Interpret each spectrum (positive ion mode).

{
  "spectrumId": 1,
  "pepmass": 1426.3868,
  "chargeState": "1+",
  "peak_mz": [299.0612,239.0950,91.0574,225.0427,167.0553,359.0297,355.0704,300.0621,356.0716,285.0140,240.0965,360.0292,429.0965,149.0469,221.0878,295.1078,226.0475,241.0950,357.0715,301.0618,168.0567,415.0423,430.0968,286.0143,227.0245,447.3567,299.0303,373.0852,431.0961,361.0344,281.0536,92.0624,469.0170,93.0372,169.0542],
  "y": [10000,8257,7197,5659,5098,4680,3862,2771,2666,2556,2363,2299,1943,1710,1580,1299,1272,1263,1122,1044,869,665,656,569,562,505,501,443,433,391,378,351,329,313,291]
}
Likely siloxane background ion. RT = 6.5 min

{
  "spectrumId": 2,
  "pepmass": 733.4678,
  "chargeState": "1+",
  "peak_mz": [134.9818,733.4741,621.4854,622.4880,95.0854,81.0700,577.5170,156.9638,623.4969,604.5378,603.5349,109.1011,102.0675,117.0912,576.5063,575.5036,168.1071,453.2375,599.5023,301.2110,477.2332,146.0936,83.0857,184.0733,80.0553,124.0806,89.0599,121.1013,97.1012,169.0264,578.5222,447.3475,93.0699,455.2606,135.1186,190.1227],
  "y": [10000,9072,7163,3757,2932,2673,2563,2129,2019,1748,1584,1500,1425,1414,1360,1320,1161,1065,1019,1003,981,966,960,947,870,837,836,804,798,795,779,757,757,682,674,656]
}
By mass alone: 121.1013 C9H13+, 109.1011 C8H13+, 97.1012 C7H13+, 95.0854 C7H11+, 93.0699 C7H9+, 89.0599 C4H9O2+, 83.0857 C6H11+, 81.0700 C6H9+. Formula: undetermined. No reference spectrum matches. RT = 6.6 min

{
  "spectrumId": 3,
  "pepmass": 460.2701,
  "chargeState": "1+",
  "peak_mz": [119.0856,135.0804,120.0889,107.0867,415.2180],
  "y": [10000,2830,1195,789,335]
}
By mass alone: 119.0856 C9H11+. Formula: undetermined. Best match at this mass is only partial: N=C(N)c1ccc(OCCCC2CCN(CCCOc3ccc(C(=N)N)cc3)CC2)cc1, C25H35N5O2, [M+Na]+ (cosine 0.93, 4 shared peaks). RT = 6.5 min

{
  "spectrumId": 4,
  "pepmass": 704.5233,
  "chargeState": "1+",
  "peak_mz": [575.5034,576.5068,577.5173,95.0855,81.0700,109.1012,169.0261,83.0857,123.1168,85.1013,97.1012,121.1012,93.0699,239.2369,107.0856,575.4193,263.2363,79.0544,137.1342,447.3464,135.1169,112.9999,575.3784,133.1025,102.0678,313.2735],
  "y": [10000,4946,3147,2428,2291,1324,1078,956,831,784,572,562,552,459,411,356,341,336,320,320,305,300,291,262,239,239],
  "assignment": ["C37H67O4+","","C37H69O4+","C7H11+","C6H9+","C8H13+","C4H10O5P+","C6H11+","C9H15+","C6H13+","C7H13+","C9H13+","C7H9+","C16H31O+","C8H11+","","","","","","","","","","",""]
}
Ion C38H75NO8P+, likely [M+NH4]+ of C38H71O8P; structure open. Class: Glycerophospholipids. RT = 6.6 min.
Candidates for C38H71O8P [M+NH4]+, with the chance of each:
CCCCCC=CCC=CCCCCCCCC(=O)OC(COC(=O)CCCCCCCCCCCCCCC)COP(=O)(O)OC 0.30
CCCCCC=CCC=CCCCCCCCC(=O)OCC(COP(=O)(O)OC)OC(=O)CCCCCCCCCCCCCCC (in silico) 0.04
something else 0.66

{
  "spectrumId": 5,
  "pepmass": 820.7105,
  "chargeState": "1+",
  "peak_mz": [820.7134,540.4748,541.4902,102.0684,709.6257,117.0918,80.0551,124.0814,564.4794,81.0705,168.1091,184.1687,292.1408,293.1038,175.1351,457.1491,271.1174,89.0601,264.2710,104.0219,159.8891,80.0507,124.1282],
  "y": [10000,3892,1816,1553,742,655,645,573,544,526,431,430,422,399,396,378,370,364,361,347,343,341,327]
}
By mass alone: 117.0918 C6H13O2+, 89.0601 C4H9O2+, 81.0705 C6H9+. Formula: undetermined. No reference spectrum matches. RT = 6.5 min

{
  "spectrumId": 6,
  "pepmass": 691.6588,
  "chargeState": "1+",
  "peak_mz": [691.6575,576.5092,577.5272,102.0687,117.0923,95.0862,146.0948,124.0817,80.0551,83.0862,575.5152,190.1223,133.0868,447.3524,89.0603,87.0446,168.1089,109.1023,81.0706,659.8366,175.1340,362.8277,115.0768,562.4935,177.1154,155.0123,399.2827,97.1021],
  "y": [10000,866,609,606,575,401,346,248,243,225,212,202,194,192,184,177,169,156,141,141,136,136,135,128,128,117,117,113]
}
By mass alone: 133.0868 C6H13O3+, 109.1023 C8H13+, 97.1021 C7H13+, 95.0862 C7H11+, 89.0603 C4H9O2+, 87.0446 C4H7O2+, 83.0862 C6H11+, 81.0706 C6H9+. Formula: undetermined. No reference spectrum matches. RT = 6.6 min

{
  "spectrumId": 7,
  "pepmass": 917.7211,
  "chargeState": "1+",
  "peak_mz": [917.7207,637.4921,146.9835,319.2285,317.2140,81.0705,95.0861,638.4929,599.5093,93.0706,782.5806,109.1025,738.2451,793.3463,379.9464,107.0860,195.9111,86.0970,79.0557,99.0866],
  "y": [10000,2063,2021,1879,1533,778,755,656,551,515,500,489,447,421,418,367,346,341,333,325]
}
By mass alone: 107.0860 C8H11+, 95.0861 C7H11+, 93.0706 C7H9+, 86.0970 C5H12N+, 81.0705 C6H9+. Formula: undetermined. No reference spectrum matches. RT = 6.6 min

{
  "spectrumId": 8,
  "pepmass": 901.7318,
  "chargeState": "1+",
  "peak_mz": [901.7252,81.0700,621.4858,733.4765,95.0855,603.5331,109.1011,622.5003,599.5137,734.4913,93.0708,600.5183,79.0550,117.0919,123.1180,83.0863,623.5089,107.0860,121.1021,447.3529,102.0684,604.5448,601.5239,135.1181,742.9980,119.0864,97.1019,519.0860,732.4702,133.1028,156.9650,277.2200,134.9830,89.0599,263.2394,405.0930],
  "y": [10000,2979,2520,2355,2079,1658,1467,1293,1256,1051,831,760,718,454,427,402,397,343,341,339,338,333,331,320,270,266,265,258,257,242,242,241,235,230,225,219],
  "assignment": ["C57H98NaO6+ (precursor)","C6H9+","","","C7H11+","","C8H13+","","C41H68NaO+","","C7H9+","","C6H7+","C6H13O2+","","C6H11+","","C8H11+","C9H13+","","","C39H72O4+•","","","","C9H11+","C7H13+","","","","","","","","",""]
}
Ion formula probably C57H98NaO6+. RT = 6.6 min

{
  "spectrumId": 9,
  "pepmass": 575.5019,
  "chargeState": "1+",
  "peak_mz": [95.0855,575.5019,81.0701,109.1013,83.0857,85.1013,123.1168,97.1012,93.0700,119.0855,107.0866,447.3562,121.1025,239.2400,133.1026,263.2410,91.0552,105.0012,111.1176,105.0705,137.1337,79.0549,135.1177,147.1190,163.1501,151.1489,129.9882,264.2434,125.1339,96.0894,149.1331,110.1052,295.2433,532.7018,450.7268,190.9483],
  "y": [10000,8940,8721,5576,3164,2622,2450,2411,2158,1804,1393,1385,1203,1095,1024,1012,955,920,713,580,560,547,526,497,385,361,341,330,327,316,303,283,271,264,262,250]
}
By mass alone: 135.1177 C10H15+, 123.1168 C9H15+, 119.0855 C9H11+, 111.1176 C8H15+, 109.1013 C8H13+, 107.0866 C8H11+, 105.0705 C8H9+, 97.1012 C7H13+, 95.0855 C7H11+, 93.0700 C7H9+, 91.0552 C7H7+, 85.1013 C6H13+, 83.0857 C6H11+, 81.0701 C6H9+, 79.0549 C6H7+. Ranked ion formulas (unconfirmed): C37H67O4+, score 0.42. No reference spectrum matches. RT = 6.6 min

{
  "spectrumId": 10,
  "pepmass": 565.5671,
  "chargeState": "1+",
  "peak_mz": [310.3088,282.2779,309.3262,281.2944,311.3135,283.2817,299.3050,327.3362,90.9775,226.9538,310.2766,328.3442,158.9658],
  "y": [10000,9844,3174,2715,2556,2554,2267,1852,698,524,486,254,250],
  "assignment": ["C20H40NO+","C18H36NO+","C20H41N2+","C18H37N2+","","","C18H39N2O+","C20H43N2O+","","","","",""]
}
[M+H]+ of C36H72N2O2; probably N-[2-(hexadecanoylamino)ethyl]octadecanamide, CCCCCCCCCCCCCCCCCC(=O)NCCNC(=O)CCCCCCCCCCCCCCC or a near isomer. RT = 6.6 min.
Candidates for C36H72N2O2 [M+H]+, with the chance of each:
N-[2-(hexadecanoylamino)ethyl]octadecanamide, CCCCCCCCCCCCCCCCCC(=O)NCCNC(=O)CCCCCCCCCCCCCCC 0.73
something else 0.27

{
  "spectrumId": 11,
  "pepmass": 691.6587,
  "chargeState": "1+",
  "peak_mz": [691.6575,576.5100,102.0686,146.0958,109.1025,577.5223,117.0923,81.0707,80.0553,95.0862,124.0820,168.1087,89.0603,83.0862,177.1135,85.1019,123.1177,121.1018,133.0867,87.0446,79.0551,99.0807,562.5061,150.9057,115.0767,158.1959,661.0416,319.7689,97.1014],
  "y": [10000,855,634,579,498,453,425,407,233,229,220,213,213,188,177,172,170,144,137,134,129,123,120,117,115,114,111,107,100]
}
By mass alone: 133.0867 C6H13O3+, 123.1177 C9H15+, 121.1018 C9H13+, 97.1014 C7H13+, 95.0862 C7H11+, 89.0603 C4H9O2+, 87.0446 C4H7O2+, 85.1019 C6H13+, 83.0862 C6H11+, 81.0707 C6H9+, 79.0551 C6H7+. Formula: undetermined. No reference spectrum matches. RT = 6.5 min

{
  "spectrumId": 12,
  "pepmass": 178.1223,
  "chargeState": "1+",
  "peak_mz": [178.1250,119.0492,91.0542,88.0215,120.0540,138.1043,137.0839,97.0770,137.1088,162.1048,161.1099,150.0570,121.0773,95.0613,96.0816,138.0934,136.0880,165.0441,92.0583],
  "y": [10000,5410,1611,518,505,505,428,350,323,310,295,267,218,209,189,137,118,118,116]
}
Precursor loses C3H9N to 119.0492. Ranked ion formulas (unconfirmed): C11H16NO+, score 0.62. The first would be C11H15NO as [M+H]+. Assuming C11H16NO+: peaks explained: 119.0492 C8H7O+, 91.0542 C7H7+. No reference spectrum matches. RT = 6.6 min

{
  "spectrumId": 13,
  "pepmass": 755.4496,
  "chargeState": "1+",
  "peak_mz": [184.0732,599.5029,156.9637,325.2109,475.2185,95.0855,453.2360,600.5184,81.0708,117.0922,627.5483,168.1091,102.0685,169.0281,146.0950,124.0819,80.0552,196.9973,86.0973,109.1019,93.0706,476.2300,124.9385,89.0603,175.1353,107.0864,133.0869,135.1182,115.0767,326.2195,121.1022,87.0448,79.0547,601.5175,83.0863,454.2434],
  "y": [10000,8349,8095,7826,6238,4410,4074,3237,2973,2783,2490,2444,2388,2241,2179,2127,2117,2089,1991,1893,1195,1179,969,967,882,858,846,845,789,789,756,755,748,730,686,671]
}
By mass alone: 133.0869 C6H13O3+, 121.1022 C9H13+, 117.0922 C6H13O2+, 109.1019 C8H13+, 107.0864 C8H11+, 95.0855 C7H11+, 93.0706 C7H9+, 89.0603 C4H9O2+, 87.0448 C4H7O2+, 86.0973 C5H12N+, 83.0863 C6H11+, 81.0708 C6H9+, 79.0547 C6H7+. Formula: undetermined. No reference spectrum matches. RT = 6.5 min

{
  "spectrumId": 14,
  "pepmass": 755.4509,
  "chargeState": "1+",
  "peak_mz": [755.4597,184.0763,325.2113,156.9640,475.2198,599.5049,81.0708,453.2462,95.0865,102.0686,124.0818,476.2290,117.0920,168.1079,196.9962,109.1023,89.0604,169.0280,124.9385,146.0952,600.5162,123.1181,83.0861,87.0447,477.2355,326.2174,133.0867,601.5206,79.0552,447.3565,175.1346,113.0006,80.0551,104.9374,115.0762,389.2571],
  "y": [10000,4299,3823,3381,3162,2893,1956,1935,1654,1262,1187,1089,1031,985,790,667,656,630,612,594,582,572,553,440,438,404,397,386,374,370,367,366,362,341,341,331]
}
By mass alone: 133.0867 C6H13O3+, 117.0920 C6H13O2+, 115.0762 C6H11O2+, 109.1023 C8H13+, 95.0865 C7H11+, 89.0604 C4H9O2+, 87.0447 C4H7O2+, 83.0861 C6H11+, 81.0708 C6H9+, 79.0552 C6H7+. Formula: undetermined. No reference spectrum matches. RT = 6.6 min

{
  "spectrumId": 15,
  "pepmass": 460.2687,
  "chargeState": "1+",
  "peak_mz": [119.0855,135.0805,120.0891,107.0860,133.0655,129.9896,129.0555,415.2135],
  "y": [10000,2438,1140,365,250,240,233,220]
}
By mass alone: 119.0855 C9H11+. Formula: undetermined. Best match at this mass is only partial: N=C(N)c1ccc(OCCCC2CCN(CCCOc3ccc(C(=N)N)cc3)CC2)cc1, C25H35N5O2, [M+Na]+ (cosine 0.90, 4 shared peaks). RT = 6.6 min

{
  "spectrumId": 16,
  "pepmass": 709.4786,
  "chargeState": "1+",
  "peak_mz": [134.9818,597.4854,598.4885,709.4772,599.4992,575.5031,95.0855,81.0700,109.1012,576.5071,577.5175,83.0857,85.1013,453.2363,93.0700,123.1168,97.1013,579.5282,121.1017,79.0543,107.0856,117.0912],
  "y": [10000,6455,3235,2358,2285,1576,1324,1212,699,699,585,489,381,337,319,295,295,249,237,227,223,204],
  "assignment": ["CH5NaO4P+","","","C38H71NaO8P+ (precursor)","C37H68NaO4+","","C7H11+","C6H9+","C8H13+","","","C6H11+","","","","","","","","","",""]
}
[M+Na]+ of C38H71O8P; a weak lead is CCCCCC=CCC=CCCCCCCCCCC(=O)OC(COC(=O)CCCCCCCCCCCCC)COP(=O)(O)OC or something close to it. Class: Glycerophospholipids. RT = 6.5 min.
Candidates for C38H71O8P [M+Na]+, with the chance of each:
CCCCCC=CCC=CCCCCCCCC(=O)OC(COC(=O)CCCCCCCCCCCCCCC)COP(=O)(O)OC 0.21
CCCC=CCC=CCCCCCCCC(=O)OC(COC(=O)CCCCCCCCCCCCCCCCC)COP(=O)(O)OC 0.04
CCCCCC=CCC=CCCCCCCCCCC(=O)OC(COC(=O)CCCCCCCCCCCCC)COP(=O)(O)OC 0.03
CCCCCCC=CCC=CCCCCCCCC(=O)OC(COC(=O)CCCCCCCCCCCCCC)COP(=O)(O)OC 0.03
something else 0.69

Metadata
Organism: Zea mays with Bacillus subtilis
MS platform: Q-Exactive
Preparation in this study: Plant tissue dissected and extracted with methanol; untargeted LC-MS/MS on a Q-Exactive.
Sample: extract: methanol; treatment: Bacillus subtilis inoculation; material: corn plant tissue
Title: Corn-Bacillus Interaction V
